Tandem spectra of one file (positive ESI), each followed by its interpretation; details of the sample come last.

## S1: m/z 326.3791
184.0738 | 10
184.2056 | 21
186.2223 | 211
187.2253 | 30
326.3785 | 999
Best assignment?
Composition C22H48N+; not identified further. This scan alone may not settle the call. It comes off at 7.9 min.

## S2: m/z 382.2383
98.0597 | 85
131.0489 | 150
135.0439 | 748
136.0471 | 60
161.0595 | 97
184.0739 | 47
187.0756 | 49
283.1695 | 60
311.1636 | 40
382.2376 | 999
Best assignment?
[M+H]+ of C24H31NO3; a weak lead is O=C(C=CC=CCCCCCCC=Cc1ccc2c(c1)OCO2)N1CCCC1 or something close to it. Likely class: Benzodioxoles. It comes off at 7.9 min.
Ranked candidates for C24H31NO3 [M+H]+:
  59% O=C(C=CC=CCCCCCCC=Cc1ccc2c(c1)OCO2)N1CCCC1
  3% CC(C)CNC(=O)C=CC=CCCCCC=CC=Cc1ccc2c(c1)OCO2 (in silico)
  38% something else
Peak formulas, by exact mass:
  382.2376 = precursor
  311.1636 = C20H23O3+ (loss of C4H9N)
  283.1695 = C19H23O2+ (loss of C5H9NO)
  187.0756 = C12H11O2+
  161.0595 = C10H9O2+
  135.0439 = C8H7O2+
  131.0489 = C9H7O+
  98.0597 = C5H8NO+

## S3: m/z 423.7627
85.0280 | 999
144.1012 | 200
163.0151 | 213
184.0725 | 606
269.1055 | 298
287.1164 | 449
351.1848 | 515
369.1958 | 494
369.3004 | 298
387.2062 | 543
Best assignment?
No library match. No confident formula. Low-mass fragments fit 85.0280 C4H5O2+. It comes off at 8.0 min.

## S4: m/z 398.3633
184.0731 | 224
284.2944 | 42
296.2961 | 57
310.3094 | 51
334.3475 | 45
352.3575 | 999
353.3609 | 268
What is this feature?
Ion C24H48NO3+, likely [M+H]+ of C24H47NO3; structure open. This scan alone may not settle the call. It comes off at 8.1 min.
Ranked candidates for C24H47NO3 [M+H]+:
  15% 3-methyl-2-(octadecanoylamino)pentanoic acid, CCCCCCCCCCCCCCCCCC(=O)NC(C(=O)O)C(C)CC
  3% 4-methyl-2-(octadecanoylamino)pentanoic acid, CCCCCCCCCCCCCCCCCC(=O)NC(CC(C)C)C(=O)O
  82% something else
Peak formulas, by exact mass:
  352.3575 = C23H46NO+ (loss of CH2O2)
  334.3475 = C23H44N+ (loss of CH2O2 + H2O)
  310.3094 = C20H40NO+ (loss of C4H8O2)
  284.2944 = C18H38NO+

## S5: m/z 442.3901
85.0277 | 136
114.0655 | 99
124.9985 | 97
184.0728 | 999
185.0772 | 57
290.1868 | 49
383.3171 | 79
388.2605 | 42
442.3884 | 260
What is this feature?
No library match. No confident formula. Low-mass fragments fit 114.0655 C4H8N3O+, 85.0277 C4H5O2+. It comes off at 8.3 min.

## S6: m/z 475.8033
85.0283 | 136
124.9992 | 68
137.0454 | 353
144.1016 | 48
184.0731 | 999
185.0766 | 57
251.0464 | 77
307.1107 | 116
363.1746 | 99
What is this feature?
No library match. No confident formula. Low-mass fragments fit 137.0454 C5H5N4O+, 85.0283 C4H5O2+. It comes off at 8.3 min.

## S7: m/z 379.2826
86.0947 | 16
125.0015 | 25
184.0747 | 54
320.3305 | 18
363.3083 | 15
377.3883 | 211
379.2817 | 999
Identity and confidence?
Tentative composition C21H40NaO4+. Possibly formed in the source. It comes off at 8.6 min.

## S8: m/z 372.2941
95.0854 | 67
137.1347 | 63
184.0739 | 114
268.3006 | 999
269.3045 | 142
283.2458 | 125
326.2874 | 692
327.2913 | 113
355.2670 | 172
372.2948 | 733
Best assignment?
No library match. No confident formula. Losses from the precursor: NH3 to 355.2670, CH2O2 to 326.2874. Low-mass fragments fit 95.0854 C7H11+. It comes off at 8.8 min.

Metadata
Source given for the study: food metagenome
Acquired on: maXis
Study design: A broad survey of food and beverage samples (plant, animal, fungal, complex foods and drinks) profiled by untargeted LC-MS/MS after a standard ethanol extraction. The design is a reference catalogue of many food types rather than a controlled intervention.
Extract: ethanol-water (19:1)
Method: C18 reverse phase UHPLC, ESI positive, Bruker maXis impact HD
Material: Egg_omelet_or_scrambled_egg_with_meat_made_without_fat
Setting: solid material, frozen
Project: GFOP - Food - Beverage - Data set 1
